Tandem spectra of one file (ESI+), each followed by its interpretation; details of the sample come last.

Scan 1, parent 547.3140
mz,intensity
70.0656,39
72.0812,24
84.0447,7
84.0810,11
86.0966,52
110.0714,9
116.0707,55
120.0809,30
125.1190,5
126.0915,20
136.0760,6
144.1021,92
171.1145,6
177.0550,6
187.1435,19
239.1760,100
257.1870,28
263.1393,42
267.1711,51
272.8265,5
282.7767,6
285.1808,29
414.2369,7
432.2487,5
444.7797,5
Small ions: 144.1021 C7H14NO2+, 136.0760 C8H10NO+, 126.0915 C7H12NO+, 120.0809 C8H10N+, 116.0707 C5H10NO2+, 110.0714 C5H8N3+, 86.0966 C5H12N+, 84.0810 C5H10N+, 84.0447 C4H6NO+, 72.0812 C4H10N+, 70.0656 C4H8N+. No formula scored well. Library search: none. RT 186 s.

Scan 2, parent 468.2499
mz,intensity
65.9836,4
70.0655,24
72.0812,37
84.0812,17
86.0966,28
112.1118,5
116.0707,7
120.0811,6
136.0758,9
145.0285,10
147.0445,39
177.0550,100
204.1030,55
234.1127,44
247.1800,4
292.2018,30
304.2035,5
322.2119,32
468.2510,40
[M+H]+ of C26H33N3O5; a weak lead is COc1cc(C=CC(=O)N(CCCCN)CCCNC(=O)C=Cc2ccc(O)cc2)ccc1O or something close to it. (p = 0.52). RT 181 s.
Possible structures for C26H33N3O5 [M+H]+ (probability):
COc1cc(C=CC(=O)N(CCCCN)CCCNC(=O)C=Cc2ccc(O)cc2)ccc1O 24%
COc1cc(C=CC(=O)NCCCCNCCCNC(=O)C=Cc2ccc(O)cc2)ccc1O 8%
COc1cc(C=CC(=O)NCCCCN(CCCN)C(=O)C=Cc2ccc(O)cc2)ccc1O 3%
none of these 65%
Peak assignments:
m/z 70.0655 C4H8N+
m/z 72.0812 C4H10N+
m/z 84.0812 C5H10N+
m/z 86.0966 C5H12N+
m/z 112.1118 C7H14N+
m/z 116.0707 C5H10NO2+
m/z 120.0811 C8H10N+
m/z 136.0758 C8H10NO+
m/z 145.0285 C9H5O2+
m/z 147.0445 C9H7O2+
m/z 177.0550 C10H9O3+
m/z 204.1030 C12H14NO2+
m/z 234.1127 C13H16NO3+
m/z 247.1800 C15H23N2O+
m/z 292.2018 C16H26N3O2+ (C10H8O3 lost)
m/z 322.2119 C17H28N3O3+ (C9H6O2 lost)
m/z 468.2510 C26H34N3O5+ (precursor)

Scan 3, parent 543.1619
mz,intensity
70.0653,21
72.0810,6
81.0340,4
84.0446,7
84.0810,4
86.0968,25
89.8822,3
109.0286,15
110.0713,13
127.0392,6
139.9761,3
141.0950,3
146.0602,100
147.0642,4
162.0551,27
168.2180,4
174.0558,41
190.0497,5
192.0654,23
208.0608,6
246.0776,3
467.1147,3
Small ions: 127.0392 C6H7O3+, 110.0713 C5H8N3+, 109.0286 C6H5O2+, 86.0968 C5H12N+, 84.0446 C4H6NO+, 72.0810 C4H10N+, 70.0653 C4H8N+. No formula scored well. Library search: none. RT 193 s.

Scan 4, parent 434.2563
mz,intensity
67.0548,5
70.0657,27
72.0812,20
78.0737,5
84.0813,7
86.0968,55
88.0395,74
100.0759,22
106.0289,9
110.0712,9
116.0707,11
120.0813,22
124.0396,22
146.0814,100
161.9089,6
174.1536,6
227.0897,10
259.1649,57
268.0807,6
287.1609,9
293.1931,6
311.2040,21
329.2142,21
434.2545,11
Small ions: 146.0814 C6H12NO3+, 124.0396 C6H6NO2+, 120.0813 C8H10N+, 116.0707 C5H10NO2+, 110.0712 C5H8N3+, 100.0759 C5H10NO+, 88.0395 C3H6NO2+, 86.0968 C5H12N+, 84.0813 C5H10N+, 72.0812 C4H10N+, 70.0657 C4H8N+, 67.0548 C5H7+. No formula scored well. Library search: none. RT 195 s.

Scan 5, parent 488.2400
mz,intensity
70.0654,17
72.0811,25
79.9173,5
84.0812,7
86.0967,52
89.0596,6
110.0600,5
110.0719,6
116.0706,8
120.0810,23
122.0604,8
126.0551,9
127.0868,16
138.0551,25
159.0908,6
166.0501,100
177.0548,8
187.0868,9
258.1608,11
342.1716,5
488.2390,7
Tentative composition C25H34N3O7+. This ion alone may not settle the call. (p = 0.51). RT 188 s.
Peak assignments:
m/z 70.0654 C4H8N+
m/z 72.0811 C4H10N+
m/z 84.0812 C5H10N+
m/z 86.0967 C5H12N+
m/z 110.0600 C6H8NO+
m/z 110.0719 C5H8N3+
m/z 116.0706 C5H10NO2+
m/z 120.0810 C8H10N+
m/z 122.0604 C7H8NO+
m/z 126.0551 C6H8NO2+
m/z 127.0868 C6H11N2O+
m/z 138.0551 C7H8NO2+
m/z 166.0501 C8H8NO3+
m/z 177.0548 C10H9O3+
m/z 187.0868 C11H11N2O+
m/z 258.1608 C15H20N3O+
m/z 342.1716 C20H24NO4+ (C5H10N2O3 lost)
m/z 488.2390 C25H34N3O7+ (precursor)

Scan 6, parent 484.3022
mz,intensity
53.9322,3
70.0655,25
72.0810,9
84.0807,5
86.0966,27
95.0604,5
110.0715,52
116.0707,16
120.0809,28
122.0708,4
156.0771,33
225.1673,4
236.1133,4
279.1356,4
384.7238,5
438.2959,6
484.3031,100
Tentative composition C24H42N3O7+. This scan alone may not settle the call. (p = 0.70). RT 191 s.
Peak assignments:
m/z 70.0655 C4H8N+
m/z 72.0810 C4H10N+
m/z 84.0807 C5H10N+
m/z 86.0966 C5H12N+
m/z 95.0604 C5H7N2+
m/z 110.0715 C5H8N3+
m/z 116.0707 C5H10NO2+
m/z 120.0809 C8H10N+
m/z 122.0708 C6H8N3+
m/z 156.0771 C6H10N3O2+
m/z 236.1133 C9H18NO6+
m/z 279.1356 C14H19N2O4+
m/z 438.2959 C23H40N3O5+ (CH2O2 lost)
m/z 484.3031 C24H42N3O7+ (precursor)

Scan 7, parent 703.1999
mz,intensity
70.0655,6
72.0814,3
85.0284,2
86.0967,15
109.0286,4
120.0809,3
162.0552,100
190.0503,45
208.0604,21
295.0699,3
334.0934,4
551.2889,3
Small ions: 86.0967 C5H12N+, 70.0655 C4H8N+. No formula scored well. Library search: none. RT 192 s.

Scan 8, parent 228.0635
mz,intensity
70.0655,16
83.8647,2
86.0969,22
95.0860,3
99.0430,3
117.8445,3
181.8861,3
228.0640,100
Small ions: 86.0969 C5H12N+, 70.0655 C4H8N+. Formula candidates: C6H15NO6P+, score 0.28. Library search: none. RT 188 s.

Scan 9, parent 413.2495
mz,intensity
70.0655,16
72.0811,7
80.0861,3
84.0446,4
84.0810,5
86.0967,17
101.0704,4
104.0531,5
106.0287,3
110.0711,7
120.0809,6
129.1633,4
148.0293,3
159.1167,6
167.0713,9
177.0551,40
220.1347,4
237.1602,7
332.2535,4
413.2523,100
Small ions: 159.1167 C12H15+, 120.0809 C8H10N+, 110.0711 C5H8N3+, 101.0704 C4H9N2O+, 86.0967 C5H12N+, 84.0810 C5H10N+, 84.0446 C4H6NO+, 72.0811 C4H10N+, 70.0655 C4H8N+. No formula scored well. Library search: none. RT 185 s.

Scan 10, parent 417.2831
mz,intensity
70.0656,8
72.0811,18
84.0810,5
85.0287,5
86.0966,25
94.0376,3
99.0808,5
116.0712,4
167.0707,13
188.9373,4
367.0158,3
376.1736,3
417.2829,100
Small ions: 116.0712 C5H10NO2+, 99.0808 C6H11O+, 86.0966 C5H12N+, 85.0287 C4H5O2+, 84.0810 C5H10N+, 72.0811 C4H10N+, 70.0656 C4H8N+. No formula scored well. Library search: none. RT 190 s.

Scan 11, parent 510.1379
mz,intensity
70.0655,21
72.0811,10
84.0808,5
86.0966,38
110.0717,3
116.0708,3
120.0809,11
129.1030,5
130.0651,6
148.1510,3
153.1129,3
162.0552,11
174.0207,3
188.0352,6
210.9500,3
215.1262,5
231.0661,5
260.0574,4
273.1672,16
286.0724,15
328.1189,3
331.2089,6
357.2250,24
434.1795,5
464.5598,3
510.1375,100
Small ions: 130.0651 C9H8N+, 129.1030 C6H13N2O+, 120.0809 C8H10N+, 116.0708 C5H10NO2+, 110.0717 C5H8N3+, 86.0966 C5H12N+, 84.0808 C5H10N+, 72.0811 C4H10N+, 70.0655 C4H8N+. No formula scored well. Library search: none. RT 193 s.

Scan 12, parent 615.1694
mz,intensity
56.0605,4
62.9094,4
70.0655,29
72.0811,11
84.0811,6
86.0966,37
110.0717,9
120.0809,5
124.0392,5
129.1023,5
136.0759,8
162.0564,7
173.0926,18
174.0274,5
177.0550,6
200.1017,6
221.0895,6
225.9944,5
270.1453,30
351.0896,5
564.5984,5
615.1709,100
Small ions: 173.0926 C7H13N2O3+, 136.0759 C8H10NO+, 129.1023 C6H13N2O+, 120.0809 C8H10N+, 110.0717 C5H8N3+, 86.0966 C5H12N+, 84.0811 C5H10N+, 72.0811 C4H10N+, 70.0655 C4H8N+. No formula scored well. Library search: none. RT 192 s.

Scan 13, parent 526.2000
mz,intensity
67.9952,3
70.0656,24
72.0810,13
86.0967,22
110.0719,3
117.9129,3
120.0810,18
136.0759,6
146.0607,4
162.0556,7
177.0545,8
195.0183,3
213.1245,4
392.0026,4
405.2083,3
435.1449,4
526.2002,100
Small ions: 136.0759 C8H10NO+, 120.0810 C8H10N+, 86.0967 C5H12N+, 72.0810 C4H10N+, 70.0656 C4H8N+. No formula scored well. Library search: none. RT 195 s.

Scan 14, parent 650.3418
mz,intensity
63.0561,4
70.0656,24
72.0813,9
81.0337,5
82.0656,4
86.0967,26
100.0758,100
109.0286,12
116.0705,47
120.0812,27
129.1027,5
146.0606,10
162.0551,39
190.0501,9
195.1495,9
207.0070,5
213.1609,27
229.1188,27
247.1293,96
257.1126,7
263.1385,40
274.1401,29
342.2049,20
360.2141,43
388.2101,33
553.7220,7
C31H48N5O10+; most likely C31H47N5O10 as [M+H]+. No structure assigned. (p = 0.73). RT 193 s.
Peak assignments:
m/z 70.0656 C4H8N+
m/z 72.0813 C4H10N+
m/z 81.0337 C5H5O+
m/z 82.0656 C5H8N+
m/z 86.0967 C5H12N+
m/z 100.0758 C5H10NO+
m/z 109.0286 C6H5O2+
m/z 116.0705 C5H10NO2+
m/z 120.0812 C8H10N+
m/z 129.1027 C6H13N2O+
m/z 146.0606 C9H8NO+
m/z 162.0551 C9H8NO2+
m/z 190.0501 C10H8NO3+
m/z 195.1495 C11H19N2O+
m/z 213.1609 C11H21N2O2+
m/z 229.1188 C10H17N2O4+
m/z 247.1293 C10H19N2O5+
m/z 263.1385 C14H19N2O3+
m/z 274.1401 C11H20N3O5+
m/z 360.2141 C16H30N3O6+

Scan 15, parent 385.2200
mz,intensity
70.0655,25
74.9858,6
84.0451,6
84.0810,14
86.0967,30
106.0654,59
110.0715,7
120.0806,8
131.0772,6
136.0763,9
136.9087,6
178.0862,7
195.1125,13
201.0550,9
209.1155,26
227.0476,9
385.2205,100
Small ions: 136.0763 C8H10NO+, 120.0806 C8H10N+, 110.0715 C5H8N3+, 106.0654 C7H8N+, 86.0967 C5H12N+, 84.0810 C5H10N+, 84.0451 C4H6NO+, 70.0655 C4H8N+. Formula candidates: C16H29N6O5+, score 0.15. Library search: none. RT 184 s.

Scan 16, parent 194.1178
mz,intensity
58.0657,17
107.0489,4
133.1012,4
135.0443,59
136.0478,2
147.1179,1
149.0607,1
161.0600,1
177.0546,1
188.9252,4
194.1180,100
[M]+ of C11H16NO2; best candidate, uncertain: (4-carboxyphenyl)methyl-trimethylazanium, C[N+](C)(C)Cc1ccc(C(=O)O)cc1. (p = 0.57). RT 188 s.
Possible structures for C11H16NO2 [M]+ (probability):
(4-carboxyphenyl)methyl-trimethylazanium, C[N+](C)(C)Cc1ccc(C(=O)O)cc1 57%
(3-carboxyphenyl)methyl-trimethylazanium, C[N+](C)(C)Cc1cccc(C(=O)O)c1 6%
none of these 37%
Peak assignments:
m/z 58.0657 C3H8N+ (C8H8O2 lost)
m/z 107.0489 C7H7O+ (C4H9NO lost)
m/z 133.1012 C10H13+ (CH3NO2 lost)
m/z 135.0443 C8H7O2+ (C3H9N lost)
m/z 194.1180 C11H16NO2+ (precursor)

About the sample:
Source: Mus musculus
Acquired on: Q Exactive
Preparation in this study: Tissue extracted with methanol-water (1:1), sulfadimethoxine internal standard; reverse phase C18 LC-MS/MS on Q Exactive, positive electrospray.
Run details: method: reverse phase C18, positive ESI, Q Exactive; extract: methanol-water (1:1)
Study: ABX 3D Mouse Plates 1-16
Keywords: 3DMouse
Repository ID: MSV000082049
